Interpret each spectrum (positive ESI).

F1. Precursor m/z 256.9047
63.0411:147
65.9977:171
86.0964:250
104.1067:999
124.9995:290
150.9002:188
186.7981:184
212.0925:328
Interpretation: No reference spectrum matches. No formula scored well. Retention time: 513 s. Collision energy 40.

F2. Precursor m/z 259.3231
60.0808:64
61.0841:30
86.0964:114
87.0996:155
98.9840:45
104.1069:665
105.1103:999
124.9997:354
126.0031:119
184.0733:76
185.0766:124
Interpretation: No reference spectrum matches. No formula scored well. The spectrum may be mixed. Retention time: 512 s. Collision energy 40.

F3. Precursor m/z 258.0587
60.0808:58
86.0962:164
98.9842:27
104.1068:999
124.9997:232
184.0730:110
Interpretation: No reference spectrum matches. No formula scored well. Fragments with one fitting formula: 60.0808 C3H10N+. The spectrum may be mixed. Retention time: 514 s. Collision energy 40.

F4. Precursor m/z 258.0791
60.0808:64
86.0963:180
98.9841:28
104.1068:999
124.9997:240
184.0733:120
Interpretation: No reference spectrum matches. Formula candidates: C11H16NO4S+ 0.62. If C11H16NO4S+: peaks explained: 86.0963 C5H12N+, 60.0808 C3H10N+. The spectrum may be mixed. Retention time: 513 s. Collision energy 40.

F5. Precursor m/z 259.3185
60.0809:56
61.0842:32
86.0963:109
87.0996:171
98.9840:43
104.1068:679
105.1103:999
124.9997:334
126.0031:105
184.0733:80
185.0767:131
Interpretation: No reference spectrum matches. No formula scored well. The spectrum may be mixed. Retention time: 512 s. Collision energy 40.

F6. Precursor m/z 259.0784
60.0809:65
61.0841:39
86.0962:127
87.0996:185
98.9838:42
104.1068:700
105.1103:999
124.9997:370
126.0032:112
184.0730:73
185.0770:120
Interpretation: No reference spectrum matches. No formula scored well. The spectrum may be mixed. Retention time: 514 s. Collision energy 40.

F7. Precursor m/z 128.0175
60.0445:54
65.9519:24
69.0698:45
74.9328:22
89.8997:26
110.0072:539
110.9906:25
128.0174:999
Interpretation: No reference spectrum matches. No formula scored well. Precursor loses H2O to 110.0072. Retention time: 513 s. Collision energy 40.

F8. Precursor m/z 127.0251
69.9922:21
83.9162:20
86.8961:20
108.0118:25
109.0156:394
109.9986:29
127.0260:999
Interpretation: Ion formula C2H8NO3S+; adduct and structure open. What was isolated is the M+1 isotope of that ion. Retention time: 514 s. Collision energy 40.

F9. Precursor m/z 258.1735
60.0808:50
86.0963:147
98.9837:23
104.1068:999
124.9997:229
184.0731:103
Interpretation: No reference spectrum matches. No formula scored well. Fragments with one fitting formula: 86.0963 C5H12N+. The spectrum may be mixed. Retention time: 514 s. Collision energy 40.

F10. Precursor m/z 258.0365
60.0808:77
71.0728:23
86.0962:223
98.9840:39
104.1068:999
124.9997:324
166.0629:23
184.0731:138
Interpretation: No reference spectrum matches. No formula scored well. Fragments with one fitting formula: 60.0808 C3H10N+. The spectrum may be mixed. Retention time: 515 s. Collision energy 40.

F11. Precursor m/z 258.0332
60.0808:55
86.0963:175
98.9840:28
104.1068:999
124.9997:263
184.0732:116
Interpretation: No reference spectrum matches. No formula scored well. The spectrum may be mixed. Retention time: 512 s. Collision energy 40.

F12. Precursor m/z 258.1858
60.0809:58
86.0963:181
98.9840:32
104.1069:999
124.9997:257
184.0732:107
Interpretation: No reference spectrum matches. Formula candidates: C17H24NO+ 0.34. Fragments with one fitting formula: 86.0963 C5H12N+, 60.0809 C3H10N+. The spectrum may be mixed. Retention time: 513 s. Collision energy 40.

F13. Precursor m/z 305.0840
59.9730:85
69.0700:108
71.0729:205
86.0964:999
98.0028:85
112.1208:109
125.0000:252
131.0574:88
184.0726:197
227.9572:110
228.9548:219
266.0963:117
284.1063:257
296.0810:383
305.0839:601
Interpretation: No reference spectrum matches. No formula scored well. Fragments with one fitting formula: 86.0964 C5H12N+, 69.0700 C5H9+. Retention time: 515 s. Collision energy 40.

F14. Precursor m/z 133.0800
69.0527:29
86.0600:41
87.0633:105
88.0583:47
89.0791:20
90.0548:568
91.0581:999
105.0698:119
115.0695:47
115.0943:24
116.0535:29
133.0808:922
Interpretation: Ion formula C4H10N3O2+; adduct and structure open. What was isolated is the M+1 isotope of that ion. Retention time: 514 s. Collision energy 40.

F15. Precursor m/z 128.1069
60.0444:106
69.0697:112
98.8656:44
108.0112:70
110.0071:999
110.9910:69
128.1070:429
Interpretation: Ion formula probably C7H14NO+. The spectrum may be mixed. Retention time: 516 s. Collision energy 40.

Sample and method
Instrument: Thermo Q Exactive HF-X Orbitrap
Run type: pooled QC
Method: data-dependent MS/MS, positive mode
Run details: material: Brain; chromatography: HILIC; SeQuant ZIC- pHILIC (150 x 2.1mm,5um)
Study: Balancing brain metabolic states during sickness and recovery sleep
